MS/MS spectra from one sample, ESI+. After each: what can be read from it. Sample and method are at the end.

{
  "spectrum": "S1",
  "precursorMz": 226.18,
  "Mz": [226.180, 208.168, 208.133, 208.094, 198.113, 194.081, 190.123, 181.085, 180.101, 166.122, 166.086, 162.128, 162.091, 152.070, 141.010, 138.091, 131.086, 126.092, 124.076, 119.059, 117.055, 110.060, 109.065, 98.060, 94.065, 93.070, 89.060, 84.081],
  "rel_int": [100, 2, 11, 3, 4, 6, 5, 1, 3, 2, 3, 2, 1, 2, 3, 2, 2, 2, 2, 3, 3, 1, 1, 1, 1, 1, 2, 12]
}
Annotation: Fragments with one fitting formula: 138.091 C8H12NO+, 126.092 C7H12NO+, 124.076 C7H10NO+, 110.060 C6H8NO+, 109.065 C7H9O+, 98.060 C5H8NO+, 94.065 C6H8N+, 93.070 C7H9+, 89.060 C4H9O2+, 84.081 C5H10N+. RT = 205 s

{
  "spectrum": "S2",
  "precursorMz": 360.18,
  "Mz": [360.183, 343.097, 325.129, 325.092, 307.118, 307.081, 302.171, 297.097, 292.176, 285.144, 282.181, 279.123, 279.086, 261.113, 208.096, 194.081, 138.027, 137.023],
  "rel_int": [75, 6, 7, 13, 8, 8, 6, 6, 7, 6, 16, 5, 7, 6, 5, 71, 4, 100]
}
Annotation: Unassigned. RT = 157 s

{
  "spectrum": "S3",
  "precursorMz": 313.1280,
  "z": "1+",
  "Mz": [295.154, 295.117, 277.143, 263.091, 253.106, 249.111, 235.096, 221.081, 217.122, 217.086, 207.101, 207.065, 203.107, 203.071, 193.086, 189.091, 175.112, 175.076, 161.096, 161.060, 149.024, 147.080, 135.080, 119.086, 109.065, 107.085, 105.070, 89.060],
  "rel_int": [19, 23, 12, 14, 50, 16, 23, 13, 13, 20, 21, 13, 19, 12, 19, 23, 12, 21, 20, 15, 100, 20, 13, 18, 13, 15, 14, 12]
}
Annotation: Fragments with one fitting formula: 135.080 C9H11O+, 119.086 C9H11+, 109.065 C7H9O+, 107.085 C8H11+, 105.070 C8H9+, 89.060 C4H9O2+. RT = 306 s

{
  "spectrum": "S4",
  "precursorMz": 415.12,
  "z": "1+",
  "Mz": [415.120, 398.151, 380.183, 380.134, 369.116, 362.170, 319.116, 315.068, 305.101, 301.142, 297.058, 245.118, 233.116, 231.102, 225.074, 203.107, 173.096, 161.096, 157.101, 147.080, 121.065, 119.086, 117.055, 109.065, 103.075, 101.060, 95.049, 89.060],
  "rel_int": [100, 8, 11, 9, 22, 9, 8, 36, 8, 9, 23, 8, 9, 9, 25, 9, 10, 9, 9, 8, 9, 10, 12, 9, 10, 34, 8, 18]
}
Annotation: Fragments with one fitting formula: 157.101 C12H13+, 147.080 C10H11O+, 121.065 C8H9O+, 119.086 C9H11+, 117.055 C5H9O3+, 109.065 C7H9O+, 103.075 C5H11O2+, 101.060 C5H9O2+, 95.049 C6H7O+, 89.060 C4H9O2+. RT = 346 s

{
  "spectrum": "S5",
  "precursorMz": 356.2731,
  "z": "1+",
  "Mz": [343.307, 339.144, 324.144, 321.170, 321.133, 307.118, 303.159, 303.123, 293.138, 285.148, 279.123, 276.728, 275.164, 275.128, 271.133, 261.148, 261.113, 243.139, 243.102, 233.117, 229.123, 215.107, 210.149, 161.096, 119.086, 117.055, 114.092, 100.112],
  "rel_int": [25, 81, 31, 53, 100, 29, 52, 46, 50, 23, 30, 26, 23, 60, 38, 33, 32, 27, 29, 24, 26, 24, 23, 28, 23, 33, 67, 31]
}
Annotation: Fragments with one fitting formula: 119.086 C9H11+, 117.055 C5H9O3+, 114.092 C6H12NO+, 100.112 C6H14N+. RT = 317 s

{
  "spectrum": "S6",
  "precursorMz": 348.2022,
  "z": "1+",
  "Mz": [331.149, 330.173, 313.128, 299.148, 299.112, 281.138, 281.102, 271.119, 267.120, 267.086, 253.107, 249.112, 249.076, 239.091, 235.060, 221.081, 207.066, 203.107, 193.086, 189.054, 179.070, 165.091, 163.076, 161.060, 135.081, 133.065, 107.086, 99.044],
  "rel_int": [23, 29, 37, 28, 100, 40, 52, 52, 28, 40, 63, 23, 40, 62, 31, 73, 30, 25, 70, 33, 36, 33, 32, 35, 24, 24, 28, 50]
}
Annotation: Fragments with one fitting formula: 135.081 C9H11O+, 107.086 C8H11+, 99.044 C5H7O2+. RT = 391 s

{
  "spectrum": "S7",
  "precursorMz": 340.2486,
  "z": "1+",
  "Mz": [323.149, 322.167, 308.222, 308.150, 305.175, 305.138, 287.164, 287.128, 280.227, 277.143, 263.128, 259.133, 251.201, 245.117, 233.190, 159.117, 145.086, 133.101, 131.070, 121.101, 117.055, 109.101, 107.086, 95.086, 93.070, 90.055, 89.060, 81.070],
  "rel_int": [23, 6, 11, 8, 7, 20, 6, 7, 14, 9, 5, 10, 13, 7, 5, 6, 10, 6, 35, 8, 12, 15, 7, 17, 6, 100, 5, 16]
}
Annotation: Fragments with one fitting formula: 145.086 C7H13O3+, 133.101 C10H13+, 131.070 C6H11O3+, 121.101 C9H13+, 117.055 C5H9O3+, 109.101 C8H13+, 107.086 C8H11+, 95.086 C7H11+, 93.070 C7H9+, 90.055 C3H8NO2+, 89.060 C4H9O2+, 81.070 C6H9+. RT = 359 s

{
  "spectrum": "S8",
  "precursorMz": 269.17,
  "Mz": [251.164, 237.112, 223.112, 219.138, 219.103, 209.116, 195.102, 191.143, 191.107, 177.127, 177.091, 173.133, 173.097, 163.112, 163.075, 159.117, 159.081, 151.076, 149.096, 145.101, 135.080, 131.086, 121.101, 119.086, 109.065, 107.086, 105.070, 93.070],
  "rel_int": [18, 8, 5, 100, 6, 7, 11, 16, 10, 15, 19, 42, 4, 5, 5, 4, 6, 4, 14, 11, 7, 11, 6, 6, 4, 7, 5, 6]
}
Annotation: Fragments with one fitting formula: 149.096 C10H13O+, 135.080 C9H11O+, 121.101 C9H13+, 119.086 C9H11+, 107.086 C8H11+, 105.070 C8H9+, 93.070 C7H9+. RT = 444 s

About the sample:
Source given for the study: environmental samples
Instrument: Q Exactive
Extract: solid-phase extraction (PPL)
Material: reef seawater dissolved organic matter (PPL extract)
Setting: coral reef, Moorea
Dataset: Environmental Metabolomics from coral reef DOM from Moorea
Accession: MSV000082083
